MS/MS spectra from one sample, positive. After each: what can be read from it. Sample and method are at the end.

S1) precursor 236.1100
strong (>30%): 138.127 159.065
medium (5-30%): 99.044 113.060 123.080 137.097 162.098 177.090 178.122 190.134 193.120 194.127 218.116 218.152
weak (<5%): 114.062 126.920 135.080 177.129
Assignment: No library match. No formula scored well. Fragments with one fitting formula: 138.127 C9H16N+, 137.097 C9H13O+. RT = 4.7 min

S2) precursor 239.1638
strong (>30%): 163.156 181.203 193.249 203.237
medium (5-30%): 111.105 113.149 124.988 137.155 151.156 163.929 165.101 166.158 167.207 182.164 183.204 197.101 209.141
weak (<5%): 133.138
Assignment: Ion formula C14H23O3+; adduct and structure open. This scan alone may not settle the call. Much of the strong signal is not assigned to this ion. RT = 4.9 min

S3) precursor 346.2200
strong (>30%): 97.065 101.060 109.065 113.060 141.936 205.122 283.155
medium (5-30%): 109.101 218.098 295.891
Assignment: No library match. Tentative formulas, best first: C17H32NO6+ (66% of fragment height). Fragments with one fitting formula: 113.060 C6H9O2+, 109.101 C8H13+, 101.060 C5H9O2+. RT = 5.1 min

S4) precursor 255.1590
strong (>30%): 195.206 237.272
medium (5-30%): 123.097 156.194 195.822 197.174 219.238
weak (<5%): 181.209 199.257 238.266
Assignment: Tentative composition C14H23O4+. This scan alone may not settle the call. Much of the strong signal is not assigned to this ion. RT = 4.9 min

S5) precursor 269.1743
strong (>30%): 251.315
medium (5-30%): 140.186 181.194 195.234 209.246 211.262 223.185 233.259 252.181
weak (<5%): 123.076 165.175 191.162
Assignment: Ion formula C15H25O4+; adduct and structure open. This scan alone may not settle the call. Much of the strong signal is not assigned to this ion. RT = 4.9 min

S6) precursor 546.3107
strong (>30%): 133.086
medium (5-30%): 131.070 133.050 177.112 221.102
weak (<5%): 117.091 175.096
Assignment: C23H48NO13+; most likely C23H44O13 as [M+NH4]+. No structure assigned. RT = 4.6 min.
Chance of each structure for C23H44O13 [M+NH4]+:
- 0.09 C=COCCOCCOCCOCCOCCOCCOCCOCCOCCOCCOC(=O)O (in silico)
- 0.04 O=CCOCCOCCOCCOCCOCCOCCOCCOCCOCCOCCC(=O)O
- 0.03 CC(=O)OCCOCCOCCOCCOCCOCCOCCOCCOCCOCCC(=O)O
- 0.03 C=COC(=O)OCCOCCOCCOCCOCCOCCOCCOCCOCCOCCO (in silico)
- 0.81 none of these
Peak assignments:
- m/z 117.091 C6H13O2+
- m/z 131.070 C6H11O3+
- m/z 133.050 C5H9O4+
- m/z 133.086 C6H13O3+
- m/z 175.096 C8H15O4+
- m/z 177.112 C8H17O4+
- m/z 221.102 C9H17O6+

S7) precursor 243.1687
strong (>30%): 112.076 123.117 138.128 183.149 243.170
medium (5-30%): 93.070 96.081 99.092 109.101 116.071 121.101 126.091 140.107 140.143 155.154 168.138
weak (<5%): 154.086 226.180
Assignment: C12H23N2O3+; most likely C12H22N2O3 as [M+H]+. No structure assigned. RT = 4.8 min.
Peak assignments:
- m/z 93.070 C7H9+
- m/z 96.081 C6H10N+
- m/z 99.092 C5H11N2+
- m/z 109.101 C8H13+
- m/z 112.076 C6H10NO+
- m/z 116.071 C5H10NO2+
- m/z 121.101 C9H13+
- m/z 123.117 C9H15+
- m/z 126.091 C7H12NO+
- m/z 138.128 C9H16N+
- m/z 140.107 C8H14NO+
- m/z 140.143 C9H18N+
- m/z 154.086 C8H12NO2+ (loss of C4H11NO)
- m/z 155.154 C9H19N2+ (loss of C3H4O3)
- m/z 168.138 C10H18NO+ (loss of C2H5NO2)
- m/z 183.149 C10H19N2O+ (loss of C2H4O2)
- m/z 243.170 C12H23N2O3+ precursor

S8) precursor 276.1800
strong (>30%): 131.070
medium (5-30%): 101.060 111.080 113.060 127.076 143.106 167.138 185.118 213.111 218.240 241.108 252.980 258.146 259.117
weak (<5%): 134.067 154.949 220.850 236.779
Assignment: Tentative composition C13H26NO5+. This ion alone may not settle the call. RT = 5.1 min.
Peak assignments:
- m/z 101.060 C5H9O2+
- m/z 111.080 C7H11O+
- m/z 113.060 C6H9O2+
- m/z 127.076 C7H11O2+
- m/z 131.070 C6H11O3+
- m/z 143.106 C8H15O2+
- m/z 185.118 C10H17O3+ (loss of C3H9NO2)
- m/z 213.111 C11H17O4+ (loss of C2H9NO)

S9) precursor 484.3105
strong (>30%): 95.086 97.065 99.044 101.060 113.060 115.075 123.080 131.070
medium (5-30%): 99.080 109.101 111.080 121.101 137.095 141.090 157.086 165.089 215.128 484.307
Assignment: C22H46NO10+; most likely C22H42O10 as [M+NH4]+. No structure assigned. RT = 4.7 min.
Peak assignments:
- m/z 95.086 C7H11+
- m/z 97.065 C6H9O+
- m/z 99.044 C5H7O2+
- m/z 99.080 C6H11O+
- m/z 101.060 C5H9O2+
- m/z 109.101 C8H13+
- m/z 111.080 C7H11O+
- m/z 113.060 C6H9O2+
- m/z 115.075 C6H11O2+
- m/z 121.101 C9H13+
- m/z 123.080 C8H11O+
- m/z 131.070 C6H11O3+
- m/z 137.095 C9H13O+
- m/z 141.090 C8H13O2+
- m/z 157.086 C8H13O3+
- m/z 215.128 C11H19O4+
- m/z 484.307 C22H46NO10+ precursor

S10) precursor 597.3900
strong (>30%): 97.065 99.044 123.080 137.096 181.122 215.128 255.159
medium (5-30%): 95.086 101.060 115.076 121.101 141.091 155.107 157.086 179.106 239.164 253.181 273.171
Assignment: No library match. Tentative formulas, best first: C33H58O7P+ (100% of fragment height); C40H53O4+ (97% of fragment height). Fragments with one fitting formula: 155.107 C9H15O2+, 121.101 C9H13+, 115.076 C6H11O2+, 95.086 C7H11+. RT = 5.1 min

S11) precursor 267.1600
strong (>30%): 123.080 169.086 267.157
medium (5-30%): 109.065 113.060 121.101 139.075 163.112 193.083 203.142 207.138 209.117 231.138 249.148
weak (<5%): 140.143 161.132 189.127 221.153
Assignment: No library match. No formula scored well. Fragments with one fitting formula: 161.132 C12H17+, 121.101 C9H13+. RT = 4.7 min

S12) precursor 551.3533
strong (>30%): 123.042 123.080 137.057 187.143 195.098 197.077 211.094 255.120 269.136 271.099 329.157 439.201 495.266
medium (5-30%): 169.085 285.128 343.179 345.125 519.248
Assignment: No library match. No formula scored well. RT = 4.5 min

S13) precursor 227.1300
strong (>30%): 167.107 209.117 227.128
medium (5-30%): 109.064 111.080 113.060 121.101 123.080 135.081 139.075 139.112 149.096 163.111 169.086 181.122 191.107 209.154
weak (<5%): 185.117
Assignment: C12H19O4+; most likely C12H18O4 as [M+H]+. No structure assigned. RT = 5.1 min.
Peak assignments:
- m/z 109.064 C7H9O+
- m/z 111.080 C7H11O+
- m/z 113.060 C6H9O2+
- m/z 121.101 C9H13+
- m/z 123.080 C8H11O+
- m/z 135.081 C9H11O+ (loss of C3H8O3)
- m/z 139.075 C8H11O2+ (loss of C4H8O2)
- m/z 139.112 C9H15O+ (loss of C3H4O3)
- m/z 149.096 C10H13O+ (loss of C2H6O3)
- m/z 163.111 C11H15O+ (loss of CH2O2 + H2O)
- m/z 167.107 C10H15O2+ (loss of C2H4O2)
- m/z 169.086 C9H13O3+ (loss of C3H6O)
- m/z 181.122 C11H17O2+ (loss of CH2O2)
- m/z 185.117 C10H17O3+ (loss of C2H2O)
- m/z 191.107 C12H15O2+ (loss of 2 H2O)
- m/z 209.117 C12H17O3+ (loss of H2O)
- m/z 227.128 C12H19O4+ precursor

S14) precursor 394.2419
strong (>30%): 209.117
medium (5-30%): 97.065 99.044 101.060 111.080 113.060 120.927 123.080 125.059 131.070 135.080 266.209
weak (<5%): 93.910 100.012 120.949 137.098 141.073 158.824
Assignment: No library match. Tentative formulas, best first: C18H36NO8+ (66% of fragment height); C22H36NO3S+ (70% of fragment height). Top candidate: [M+NH4]+ of C18H32O8. If C18H36NO8+: peaks explained: 209.117 C12H17O3+, 135.080 C9H11O+, 131.070 C6H11O3+, 125.059 C7H9O2+, 123.080 C8H11O+, 113.060 C6H9O2+, 111.080 C7H11O+, 101.060 C5H9O2+, 99.044 C5H7O2+, 97.065 C6H9O+. RT = 4.6 min

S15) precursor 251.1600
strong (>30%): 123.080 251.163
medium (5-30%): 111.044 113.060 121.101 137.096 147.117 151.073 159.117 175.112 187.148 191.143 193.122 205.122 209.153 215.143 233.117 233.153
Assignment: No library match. No formula scored well. RT = 5.1 min

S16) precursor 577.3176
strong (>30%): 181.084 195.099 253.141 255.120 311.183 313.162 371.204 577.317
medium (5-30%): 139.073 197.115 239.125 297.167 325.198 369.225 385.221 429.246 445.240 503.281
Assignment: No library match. Tentative formulas, best first: C26H50NaO12+ (100% of fragment height). RT = 4.9 min

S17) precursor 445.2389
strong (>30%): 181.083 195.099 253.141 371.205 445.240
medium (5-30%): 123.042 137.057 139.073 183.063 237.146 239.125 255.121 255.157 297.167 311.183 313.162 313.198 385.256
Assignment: Tentative composition C20H38NaO9+. RT = 5.2 min.
Peak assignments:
- m/z 123.042 C5H8NaO2+
- m/z 137.057 C6H10NaO2+
- m/z 139.073 C6H12NaO2+
- m/z 181.083 C8H14NaO3+
- m/z 183.063 C7H12NaO4+
- m/z 195.099 C9H16NaO3+
- m/z 237.146 C12H22NaO3+
- m/z 239.125 C11H20NaO4+
- m/z 253.141 C12H22NaO4+
- m/z 255.121 C11H20NaO5+
- m/z 255.157 C12H24NaO4+
- m/z 297.167 C14H26NaO5+
- m/z 311.183 C15H28NaO5+
- m/z 313.162 C14H26NaO6+
- m/z 313.198 C15H30NaO5+
- m/z 445.240 C20H38NaO9+ precursor

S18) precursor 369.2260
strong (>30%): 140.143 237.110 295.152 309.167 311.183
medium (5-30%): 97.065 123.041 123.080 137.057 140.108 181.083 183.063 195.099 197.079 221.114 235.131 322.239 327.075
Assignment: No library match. No formula scored well. Fragments with one fitting formula: 140.143 C9H18N+, 140.108 C8H14NO+. RT = 4.9 min

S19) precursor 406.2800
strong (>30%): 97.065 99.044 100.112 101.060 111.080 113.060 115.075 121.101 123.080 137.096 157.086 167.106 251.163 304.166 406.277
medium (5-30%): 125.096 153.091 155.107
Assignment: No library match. Tentative formulas, best first: C20H40NO7+ (88% of fragment height). Fragments with one fitting formula: 121.101 C9H13+, 100.112 C6H14N+. RT = 4.7 min

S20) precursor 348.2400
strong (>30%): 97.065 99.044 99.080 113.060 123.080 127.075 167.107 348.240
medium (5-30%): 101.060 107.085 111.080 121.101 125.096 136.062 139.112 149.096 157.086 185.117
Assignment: Tentative composition C17H34NO6+. RT = 4.5 min.
Peak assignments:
- m/z 97.065 C6H9O+
- m/z 99.044 C5H7O2+
- m/z 99.080 C6H11O+
- m/z 101.060 C5H9O2+
- m/z 107.085 C8H11+
- m/z 111.080 C7H11O+
- m/z 113.060 C6H9O2+
- m/z 121.101 C9H13+
- m/z 123.080 C8H11O+
- m/z 125.096 C8H13O+
- m/z 127.075 C7H11O2+
- m/z 139.112 C9H15O+
- m/z 149.096 C10H13O+
- m/z 157.086 C8H13O3+
- m/z 167.107 C10H15O2+
- m/z 185.117 C10H17O3+
- m/z 348.240 C17H34NO6+ precursor

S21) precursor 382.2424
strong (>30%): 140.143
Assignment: Tentative composition C17H36NO8+. This ion alone may not settle the call. RT = 4.8 min

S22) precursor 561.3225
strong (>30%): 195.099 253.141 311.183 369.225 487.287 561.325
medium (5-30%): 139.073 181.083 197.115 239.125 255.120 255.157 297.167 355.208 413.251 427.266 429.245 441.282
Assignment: Tentative composition C26H50NaO11+. RT = 5.0 min.
Peak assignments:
- m/z 139.073 C6H12NaO2+
- m/z 181.083 C8H14NaO3+
- m/z 195.099 C9H16NaO3+
- m/z 197.115 C9H18NaO3+
- m/z 239.125 C11H20NaO4+
- m/z 253.141 C12H22NaO4+
- m/z 255.120 C11H20NaO5+
- m/z 255.157 C12H24NaO4+
- m/z 297.167 C14H26NaO5+
- m/z 311.183 C15H28NaO5+
- m/z 355.208 C17H32NaO6+
- m/z 369.225 C18H34NaO6+
- m/z 413.251 C20H38NaO7+
- m/z 427.266 C21H40NaO7+
- m/z 429.245 C20H38NaO8+
- m/z 561.325 C26H50NaO11+ precursor

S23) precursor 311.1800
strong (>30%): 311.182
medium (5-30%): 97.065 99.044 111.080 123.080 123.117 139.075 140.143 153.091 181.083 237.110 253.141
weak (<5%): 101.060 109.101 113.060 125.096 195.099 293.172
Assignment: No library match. Tentative formulas, best first: C12H27N2O7+ (83% of fragment height). Fragments with one fitting formula: 140.143 C9H18N+, 123.117 C9H15+, 109.101 C8H13+, 101.060 C5H9O2+. RT = 4.7 min

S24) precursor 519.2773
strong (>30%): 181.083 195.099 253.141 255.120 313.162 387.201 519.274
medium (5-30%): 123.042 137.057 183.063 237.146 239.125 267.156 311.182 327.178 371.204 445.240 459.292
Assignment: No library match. Tentative formulas, best first: C23H44NaO11+ (100% of fragment height). RT = 4.5 min

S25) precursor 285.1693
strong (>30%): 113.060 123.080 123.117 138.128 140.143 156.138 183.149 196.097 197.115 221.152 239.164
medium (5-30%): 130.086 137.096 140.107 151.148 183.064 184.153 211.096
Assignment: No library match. No formula scored well. Losses from the precursor: CH2O2 to 239.164, C6H10O5 to 123.117. Fragments with one fitting formula: 151.148 C11H19+, 140.143 C9H18N+, 140.107 C8H14NO+, 138.128 C9H16N+, 123.117 C9H15+. RT = 4.6 min

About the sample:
Source: Homo sapiens
Mass spectrometer: LTQ Orbitrap Velos
Study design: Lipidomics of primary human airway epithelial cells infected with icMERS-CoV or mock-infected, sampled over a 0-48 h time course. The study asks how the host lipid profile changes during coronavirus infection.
Sample metadata: treatment: icMERS-CoV infection; material: primary human airway epithelial cells; time: 24 h; method: lipidomics LC-MS/MS positive mode, HSS T3 column, LTQ Orbitrap Velos
Dataset: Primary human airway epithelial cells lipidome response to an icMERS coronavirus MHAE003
